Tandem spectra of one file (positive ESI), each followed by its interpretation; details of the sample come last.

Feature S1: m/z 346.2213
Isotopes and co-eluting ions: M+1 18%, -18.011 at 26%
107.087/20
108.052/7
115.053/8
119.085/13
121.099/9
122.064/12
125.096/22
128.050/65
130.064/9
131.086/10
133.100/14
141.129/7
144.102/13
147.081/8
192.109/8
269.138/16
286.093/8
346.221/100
Tentative composition C17H32NO6+. This spectrum alone may not be enough to confirm it. (p = 0.68). Elutes at 2.5 min. Energy setting: 15.
Fragment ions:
- 107.087 = C8H11+
- 115.053 = C9H7+
- 119.085 = C9H11+
- 125.096 = C8H13O+
- 128.050 = C9H6N+
- 131.086 = C10H11+
- 133.100 = C10H13+
- 144.102 = C7H14NO2+
- 147.081 = C10H11O+
- 269.138 = C14H21O5+
- 346.221 = C17H32NO6+ (precursor)

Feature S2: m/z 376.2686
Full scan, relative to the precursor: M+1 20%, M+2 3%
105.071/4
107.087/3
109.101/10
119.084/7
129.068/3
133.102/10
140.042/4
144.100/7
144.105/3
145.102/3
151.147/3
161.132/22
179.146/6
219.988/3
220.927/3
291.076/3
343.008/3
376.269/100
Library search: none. Candidate ion formulas, none certain: C19H38NO6+ (48% of fragment height). Under C19H38NO6+: fragments: 161.132 C12H17+, 151.147 C11H19+, 145.102 C11H13+, 133.102 C10H13+, 119.084 C9H11+, 109.101 C8H13+, 105.071 C8H9+. Elutes at 4.2 min. Energy setting: 15.

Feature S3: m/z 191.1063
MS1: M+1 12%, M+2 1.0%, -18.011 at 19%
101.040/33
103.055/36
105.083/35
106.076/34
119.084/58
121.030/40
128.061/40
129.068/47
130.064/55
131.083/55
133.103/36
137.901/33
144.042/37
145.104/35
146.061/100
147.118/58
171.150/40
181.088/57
Tentative composition C12H15O2+. Some main peaks are unassigned, so the spectrum may be mixed. Elutes at 2.7 min. Energy setting: 15.

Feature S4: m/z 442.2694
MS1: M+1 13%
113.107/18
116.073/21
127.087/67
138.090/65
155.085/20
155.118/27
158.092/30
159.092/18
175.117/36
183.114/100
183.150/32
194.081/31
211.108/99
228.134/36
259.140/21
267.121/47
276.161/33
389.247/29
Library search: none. No confident formula. Fragments with one fitting formula: 113.107 C6H13N2+. Elutes at 2.6 min. Energy setting: 15.

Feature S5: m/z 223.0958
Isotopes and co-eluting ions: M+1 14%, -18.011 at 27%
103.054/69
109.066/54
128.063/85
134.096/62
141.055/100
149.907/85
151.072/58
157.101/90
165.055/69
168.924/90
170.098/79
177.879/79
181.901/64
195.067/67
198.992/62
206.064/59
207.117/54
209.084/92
Tentative composition C12H15O4+. Some main peaks are unassigned, so the spectrum may be mixed. Elutes at 3.9 min. Energy setting: 15.

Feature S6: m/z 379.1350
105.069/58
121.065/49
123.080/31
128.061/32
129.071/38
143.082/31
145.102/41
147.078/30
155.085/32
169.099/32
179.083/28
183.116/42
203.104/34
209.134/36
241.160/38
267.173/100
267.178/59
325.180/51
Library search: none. No confident formula. Neutral losses: C6H8O6 to 203.104. Fragments with one fitting formula: 145.102 C11H13+, 129.071 C10H9+. The spectrum may be mixed. Elutes at 4.1 min. Energy setting: 15.

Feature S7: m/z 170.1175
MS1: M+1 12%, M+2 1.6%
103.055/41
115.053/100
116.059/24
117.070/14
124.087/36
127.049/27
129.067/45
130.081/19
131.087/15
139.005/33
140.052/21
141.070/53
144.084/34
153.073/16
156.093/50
Tentative composition C9H16NO2+. Some main peaks are unassigned, so the spectrum may be mixed. Elutes at 3.6 min. Energy setting: 15.

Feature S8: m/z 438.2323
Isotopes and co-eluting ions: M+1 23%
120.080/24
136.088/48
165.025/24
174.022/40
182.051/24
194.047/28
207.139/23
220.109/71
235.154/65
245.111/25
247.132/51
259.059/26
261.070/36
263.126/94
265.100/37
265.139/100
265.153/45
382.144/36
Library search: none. No confident formula. Neutral losses: C8H13NO5 to 235.154. Elutes at 2.6 min. Energy setting: 15.

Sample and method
Acquired on: Waters SYNAPT G2-S
